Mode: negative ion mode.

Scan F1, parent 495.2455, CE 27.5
59.014 : 100 [C2H3O2-]
71.014 : 37 [C3H3O2-]
73.030 : 18 [C3H5O2-]
83.014 : 6 [C4H3O2-]
85.030 : 17 [C4H5O2-]
87.009 : 6 [C3H3O3-]
89.025 : 39 [C3H5O3-]
101.025 : 44 [C4H5O3-]
103.040 : 13 [C4H7O3-]
113.025 : 13 [C5H5O3-]
119.035 : 16 [C4H7O4-]
143.035 : 9 [C6H7O4-]
163.061 : 47 [C6H11O5-]
179.056 : 7 [C6H11O6-]
205.072 : 21 [C8H13O6-]
281.046 : 6
435.224 : 41 [C20H35O10- (C2H4O2 lost)]
477.120 : 7
Result: C22H39O12-; most likely C20H36O10 as [M+CH3COO]-. No structure assigned.
Structure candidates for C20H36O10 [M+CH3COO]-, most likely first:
C=CC(CCCCC)OC1OC(COC2OC(C)C(O)C(O)C2O)C(O)C(O)C1O 0.24
other 0.76

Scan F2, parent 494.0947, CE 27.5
59.014 : 12 [C2H3O2-]
61.988 : 31
70.026 : 6
75.009 : 15 [C2H3O3-]
85.030 : 5 [C4H5O2-]
117.035 : 8 [C8H5O-]
283.061 : 48 [C16H11O5-]
311.056 : 79 [C17H11O6-]
312.060 : 7
341.067 : 5 [C18H13O7-]
431.098 : 100
432.102 : 9
Result: Tentative composition C21H20NO13-.

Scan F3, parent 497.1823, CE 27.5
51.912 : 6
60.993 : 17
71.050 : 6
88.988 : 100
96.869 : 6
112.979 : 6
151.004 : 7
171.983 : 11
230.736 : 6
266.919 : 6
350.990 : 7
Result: Formula candidates: C27H29O9- (52% of fragment height). The first would be C27H30O9 as [M-H]-. If C27H29O9-: assigned ions: 88.988 C2HO4-, 71.050 C4H7O-, 60.993 CHO3-. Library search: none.

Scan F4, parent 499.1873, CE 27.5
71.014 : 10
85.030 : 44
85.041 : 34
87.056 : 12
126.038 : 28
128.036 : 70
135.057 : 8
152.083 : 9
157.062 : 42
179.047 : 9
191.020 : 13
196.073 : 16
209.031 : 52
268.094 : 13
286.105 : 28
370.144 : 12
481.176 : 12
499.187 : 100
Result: Mass differences fit H2O to 481.176, C5H7NO3 to 370.144. Formula candidates: C21H31N4O8S- (96% of fragment height). The first would be C21H32N4O8S as [M-H]-. If C21H31N4O8S-: fragments: 481.176 C21H29N4O7S-, 286.105 C11H16N3O6-, 268.094 C11H14N3O5-, 209.031 C6H9O8-, 196.073 C8H10N3O3-, 191.020 C6H7O7-, 179.047 C8H7N2O3-, 157.062 C6H9N2O3-, 152.083 C7H10N3O-, 135.057 C7H7N2O-, 128.036 C5H6NO3-, 126.038 C6H8NS-, 87.056 C3H7N2O-, 85.041 C3H5N2O-, 85.030 C4H5O2-, 71.014 C3H3O2-. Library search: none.

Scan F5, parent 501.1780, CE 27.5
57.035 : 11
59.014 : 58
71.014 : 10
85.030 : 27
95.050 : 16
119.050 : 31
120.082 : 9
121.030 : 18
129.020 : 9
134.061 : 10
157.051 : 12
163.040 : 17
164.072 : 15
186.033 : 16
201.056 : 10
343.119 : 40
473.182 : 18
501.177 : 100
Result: Mass differences fit CO to 473.182. By mass alone: 157.051 C7H9O4-, 129.020 C5H5O4-, 120.082 C8H10N-, 95.050 C6H7O-, 85.030 C4H5O2-, 71.014 C3H3O2-, 59.014 C2H3O2-, 57.035 C3H5O-. Formula candidates: C27H25N4O6- (95% of fragment height). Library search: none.

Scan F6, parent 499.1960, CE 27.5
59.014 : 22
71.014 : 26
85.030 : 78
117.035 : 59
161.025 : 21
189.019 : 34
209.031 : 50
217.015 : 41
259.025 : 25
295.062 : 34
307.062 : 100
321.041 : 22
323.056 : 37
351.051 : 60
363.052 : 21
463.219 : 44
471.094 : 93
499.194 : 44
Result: Mass differences fit HCl to 463.219. By mass alone: 85.030 C4H5O2-, 71.014 C3H3O2-, 59.014 C2H3O2-. No formula scored well. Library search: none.

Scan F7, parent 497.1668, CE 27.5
57.035 : 55 [C3H5O-]
59.014 : 7 [C2H3O2-]
61.988 : 8
99.045 : 30 [C5H7O2-]
101.025 : 13 [C4H5O3-]
219.030 : 18 [C11H7O5-]
234.054 : 20 [C12H10O5-•]
249.077 : 17 [C13H13O5-]
255.030 : 47
279.088 : 41 [C14H15O6-]
283.025 : 35
284.032 : 10
297.041 : 8
298.048 : 13
299.056 : 9
446.086 : 23
461.109 : 100
462.113 : 10
Result: Tentative composition C23H29O12-.

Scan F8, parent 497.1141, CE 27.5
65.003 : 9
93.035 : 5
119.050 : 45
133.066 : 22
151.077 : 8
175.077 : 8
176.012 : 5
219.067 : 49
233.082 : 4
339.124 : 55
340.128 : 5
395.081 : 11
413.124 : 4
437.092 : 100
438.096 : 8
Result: Mass differences fit C2H4O2 to 437.092. By mass alone: 151.077 C9H11O2-, 93.035 C6H5O-. Formula candidates: C23H21N4O7S- (90% of fragment height). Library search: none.

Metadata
Species named by the depositors: Rhynchosia volubilis
Instrument: Q Exactive
Title: Reference metabolome of Rhynchosia volubilis, several tissues, redundant spectra removed
